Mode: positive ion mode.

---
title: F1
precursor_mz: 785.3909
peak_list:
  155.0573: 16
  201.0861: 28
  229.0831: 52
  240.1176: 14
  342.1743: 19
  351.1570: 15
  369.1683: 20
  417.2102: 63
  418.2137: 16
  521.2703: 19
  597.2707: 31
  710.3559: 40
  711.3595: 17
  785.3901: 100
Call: Precursor loses C2H5NO2 to 710.3559. tR 161 s.

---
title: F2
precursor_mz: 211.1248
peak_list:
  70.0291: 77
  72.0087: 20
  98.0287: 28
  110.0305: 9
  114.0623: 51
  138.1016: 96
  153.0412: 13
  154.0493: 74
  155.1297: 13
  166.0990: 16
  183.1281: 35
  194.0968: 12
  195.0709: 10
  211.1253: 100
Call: Precursor loses NH3 to 194.0968. tR 162 s.

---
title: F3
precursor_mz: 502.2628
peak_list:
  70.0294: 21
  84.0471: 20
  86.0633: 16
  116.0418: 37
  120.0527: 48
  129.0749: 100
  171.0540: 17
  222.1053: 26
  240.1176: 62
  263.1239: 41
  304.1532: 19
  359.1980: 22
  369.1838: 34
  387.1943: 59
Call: Unknown. tR 162 s.

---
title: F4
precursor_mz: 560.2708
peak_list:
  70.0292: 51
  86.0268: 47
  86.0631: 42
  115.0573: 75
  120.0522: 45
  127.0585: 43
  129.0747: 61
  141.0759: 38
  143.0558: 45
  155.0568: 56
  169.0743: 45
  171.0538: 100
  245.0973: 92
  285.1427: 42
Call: Low-mass fragments fit 70.0292 C3H4NO+. tR 163 s.

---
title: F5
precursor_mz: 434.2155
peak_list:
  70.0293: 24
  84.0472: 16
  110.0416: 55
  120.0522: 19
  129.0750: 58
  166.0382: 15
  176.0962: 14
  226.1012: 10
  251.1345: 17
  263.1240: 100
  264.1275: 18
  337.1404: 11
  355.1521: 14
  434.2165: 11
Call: Low-mass fragments fit 70.0293 C3H4NO+. tR 167 s.

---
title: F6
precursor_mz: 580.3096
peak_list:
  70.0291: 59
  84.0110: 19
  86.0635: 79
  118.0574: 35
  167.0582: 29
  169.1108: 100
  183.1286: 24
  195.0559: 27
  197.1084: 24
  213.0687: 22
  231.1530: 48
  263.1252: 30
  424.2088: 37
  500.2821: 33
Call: Low-mass fragments fit 70.0291 C3H4NO+. tR 226 s.

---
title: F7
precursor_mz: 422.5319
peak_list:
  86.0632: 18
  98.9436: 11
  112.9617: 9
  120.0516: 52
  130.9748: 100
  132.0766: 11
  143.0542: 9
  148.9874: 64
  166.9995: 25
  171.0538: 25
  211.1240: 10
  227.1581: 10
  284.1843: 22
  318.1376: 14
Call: Reads as inorganic or metal-containing ion. This scan alone may not settle the call. (p = 0.78). tR 238 s.

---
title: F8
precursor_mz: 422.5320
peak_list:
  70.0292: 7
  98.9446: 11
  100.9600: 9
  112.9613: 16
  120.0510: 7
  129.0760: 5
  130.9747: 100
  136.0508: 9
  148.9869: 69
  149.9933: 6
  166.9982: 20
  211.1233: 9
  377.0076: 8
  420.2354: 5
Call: Reads as inorganic or metal-containing ion. (p = 0.80). tR 243 s.

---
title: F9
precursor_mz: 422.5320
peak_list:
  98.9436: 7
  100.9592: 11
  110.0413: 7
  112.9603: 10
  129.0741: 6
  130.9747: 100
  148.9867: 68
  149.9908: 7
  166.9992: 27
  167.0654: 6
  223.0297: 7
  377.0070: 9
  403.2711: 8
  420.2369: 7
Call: Reads as inorganic or metal-containing ion. (p = 0.80). tR 246 s.

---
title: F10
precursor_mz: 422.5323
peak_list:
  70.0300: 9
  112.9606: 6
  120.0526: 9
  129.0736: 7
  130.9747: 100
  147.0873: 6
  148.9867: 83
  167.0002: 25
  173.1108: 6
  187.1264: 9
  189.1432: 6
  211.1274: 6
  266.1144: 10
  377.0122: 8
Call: Reads as inorganic or metal-containing ion. (p = 0.80). tR 247 s.

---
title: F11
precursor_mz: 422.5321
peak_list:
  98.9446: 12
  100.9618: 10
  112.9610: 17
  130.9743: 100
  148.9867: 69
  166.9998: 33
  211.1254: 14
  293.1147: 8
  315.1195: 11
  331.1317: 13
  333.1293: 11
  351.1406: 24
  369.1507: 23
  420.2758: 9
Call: Reads as inorganic or metal-containing ion. This scan alone may not settle the call. (p = 0.78). tR 254 s.

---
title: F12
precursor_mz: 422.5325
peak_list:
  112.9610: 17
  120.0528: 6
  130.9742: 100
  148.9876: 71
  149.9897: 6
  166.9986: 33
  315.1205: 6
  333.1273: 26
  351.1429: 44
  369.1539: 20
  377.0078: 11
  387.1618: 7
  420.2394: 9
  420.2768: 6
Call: Reads as inorganic or metal-containing ion. This scan alone may not settle the call. (p = 0.78). tR 255 s.

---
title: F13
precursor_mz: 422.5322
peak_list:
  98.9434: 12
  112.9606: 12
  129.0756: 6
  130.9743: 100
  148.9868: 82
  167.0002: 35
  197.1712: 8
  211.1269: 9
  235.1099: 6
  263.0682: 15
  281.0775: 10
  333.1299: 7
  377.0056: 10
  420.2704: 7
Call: Reads as inorganic or metal-containing ion. (p = 0.80). tR 257 s.

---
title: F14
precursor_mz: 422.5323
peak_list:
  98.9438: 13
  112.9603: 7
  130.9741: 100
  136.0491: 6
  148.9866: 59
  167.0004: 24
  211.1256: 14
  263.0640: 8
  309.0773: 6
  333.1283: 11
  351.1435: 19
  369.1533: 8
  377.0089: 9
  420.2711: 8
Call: Reads as inorganic or metal-containing ion. (p = 0.80). tR 258 s.

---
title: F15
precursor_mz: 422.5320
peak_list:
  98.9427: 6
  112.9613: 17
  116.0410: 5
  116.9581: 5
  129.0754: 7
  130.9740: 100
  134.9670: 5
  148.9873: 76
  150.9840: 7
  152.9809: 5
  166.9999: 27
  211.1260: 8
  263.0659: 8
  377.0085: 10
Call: Reads as inorganic or metal-containing ion. (p = 0.80). tR 260 s.

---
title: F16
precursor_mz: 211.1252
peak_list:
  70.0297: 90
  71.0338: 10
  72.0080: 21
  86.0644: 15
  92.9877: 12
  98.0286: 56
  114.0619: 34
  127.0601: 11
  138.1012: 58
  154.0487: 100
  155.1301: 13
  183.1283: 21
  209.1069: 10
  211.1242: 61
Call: Not annotated. tR 279 s.

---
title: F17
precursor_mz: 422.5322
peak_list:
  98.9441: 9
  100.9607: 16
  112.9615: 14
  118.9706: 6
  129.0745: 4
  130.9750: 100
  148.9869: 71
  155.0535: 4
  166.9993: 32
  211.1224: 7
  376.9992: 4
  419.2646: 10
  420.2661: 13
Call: Reads as inorganic or metal-containing ion. (p = 0.80). tR 293 s.

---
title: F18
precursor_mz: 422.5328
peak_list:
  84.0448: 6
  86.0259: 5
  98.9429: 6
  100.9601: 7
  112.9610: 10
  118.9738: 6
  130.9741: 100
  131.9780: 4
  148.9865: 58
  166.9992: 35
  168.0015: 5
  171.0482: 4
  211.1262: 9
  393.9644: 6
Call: Reads as inorganic or metal-containing ion. (p = 0.80). tR 294 s.

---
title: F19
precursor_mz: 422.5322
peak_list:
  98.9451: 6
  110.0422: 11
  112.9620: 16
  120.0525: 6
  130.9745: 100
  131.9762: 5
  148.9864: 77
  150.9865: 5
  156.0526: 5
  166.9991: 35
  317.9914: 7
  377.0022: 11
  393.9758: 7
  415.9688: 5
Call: Reads as inorganic or metal-containing ion. (p = 0.80). tR 296 s.

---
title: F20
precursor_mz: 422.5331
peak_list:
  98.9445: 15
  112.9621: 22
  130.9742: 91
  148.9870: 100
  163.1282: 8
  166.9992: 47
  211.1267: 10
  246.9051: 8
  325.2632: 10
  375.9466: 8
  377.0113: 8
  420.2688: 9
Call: Reads as inorganic or metal-containing ion. (p = 0.80). tR 298 s.

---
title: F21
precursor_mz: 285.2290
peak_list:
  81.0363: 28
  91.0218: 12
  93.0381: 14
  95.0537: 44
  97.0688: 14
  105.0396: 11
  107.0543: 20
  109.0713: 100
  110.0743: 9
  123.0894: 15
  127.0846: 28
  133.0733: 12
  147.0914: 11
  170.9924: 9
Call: No annotation. tR 320 s.

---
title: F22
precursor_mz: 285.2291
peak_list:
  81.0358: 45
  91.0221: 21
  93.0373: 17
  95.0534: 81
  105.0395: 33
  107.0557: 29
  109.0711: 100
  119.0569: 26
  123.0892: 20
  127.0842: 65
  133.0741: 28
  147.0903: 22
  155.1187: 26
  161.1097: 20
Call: Unassigned. tR 322 s.

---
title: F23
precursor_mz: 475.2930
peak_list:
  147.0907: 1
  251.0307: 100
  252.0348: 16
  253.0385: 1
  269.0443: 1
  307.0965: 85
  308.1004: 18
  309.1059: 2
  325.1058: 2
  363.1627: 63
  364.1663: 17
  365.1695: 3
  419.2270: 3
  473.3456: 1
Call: Best ion formula, uncertain: C26H35N8O+. This ion alone may not settle the call. Some main peaks are unassigned, so the spectrum may be mixed. tR 338 s.

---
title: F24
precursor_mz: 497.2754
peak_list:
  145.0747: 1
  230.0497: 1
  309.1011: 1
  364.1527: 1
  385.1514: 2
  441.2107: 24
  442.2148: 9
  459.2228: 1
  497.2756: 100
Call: Best ion formula, uncertain: C26H34N8NaO+. This scan alone may not settle the call. (p = 0.78). tR 339 s.
Peak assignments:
364.1527 = C21H19N5Na+
441.2107 = C22H26N8NaO+ (loss of C4H8)
497.2756 = C26H34N8NaO+ precursor

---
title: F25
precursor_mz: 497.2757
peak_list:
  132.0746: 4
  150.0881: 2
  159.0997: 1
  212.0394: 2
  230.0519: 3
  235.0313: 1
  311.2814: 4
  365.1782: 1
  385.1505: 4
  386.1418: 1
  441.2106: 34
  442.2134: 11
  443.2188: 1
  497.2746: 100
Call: Best ion formula, uncertain: C26H34N8NaO+. This scan alone may not settle the call. (p = 0.78). tR 340 s.
Peak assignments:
150.0881 = C7H13NNaO+
385.1505 = C18H18N8NaO+
441.2106 = C22H26N8NaO+ (loss of C4H8)
497.2746 = C26H34N8NaO+ precursor

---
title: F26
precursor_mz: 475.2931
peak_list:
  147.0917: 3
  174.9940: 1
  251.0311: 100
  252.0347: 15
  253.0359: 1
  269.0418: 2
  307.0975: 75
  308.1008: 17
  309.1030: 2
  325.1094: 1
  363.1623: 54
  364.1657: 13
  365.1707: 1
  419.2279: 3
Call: Best ion formula, uncertain: C26H35N8O+. This ion alone may not settle the call. Some main peaks are unassigned, so the spectrum may be mixed. tR 341 s.

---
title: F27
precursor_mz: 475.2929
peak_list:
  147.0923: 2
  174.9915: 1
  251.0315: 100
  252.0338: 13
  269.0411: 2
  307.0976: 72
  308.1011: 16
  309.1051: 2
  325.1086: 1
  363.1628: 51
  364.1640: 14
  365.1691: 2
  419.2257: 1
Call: Best ion formula, uncertain: C26H35N8O+. This ion alone may not settle the call. Some main peaks are unassigned, so the spectrum may be mixed. tR 343 s.

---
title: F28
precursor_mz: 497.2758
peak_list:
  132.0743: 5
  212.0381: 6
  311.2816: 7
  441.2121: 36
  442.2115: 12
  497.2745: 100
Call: Best ion formula, uncertain: C27H37N4O5+. This scan alone may not settle the call. (p = 0.70). tR 348 s.
Peak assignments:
441.2121 = C23H29N4O5+ (loss of C4H8)
497.2745 = C27H37N4O5+ precursor

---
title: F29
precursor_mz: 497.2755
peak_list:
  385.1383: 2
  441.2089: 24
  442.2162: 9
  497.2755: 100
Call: Best ion formula, uncertain: C27H37N4O5+. This scan alone may not settle the call. tR 350 s.

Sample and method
Study organism: Skin microbe isolates
MS platform: impact HD
Preparation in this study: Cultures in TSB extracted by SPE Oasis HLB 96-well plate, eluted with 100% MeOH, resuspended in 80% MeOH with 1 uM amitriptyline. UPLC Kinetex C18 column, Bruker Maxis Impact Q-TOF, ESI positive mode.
Extract: SPE HLB, 100% MeOH elution
Material: culture extract of skin isolate
Medium: TSB
Setting: human skin isolate
Study: Human Skin Microbiome Isolates
Repository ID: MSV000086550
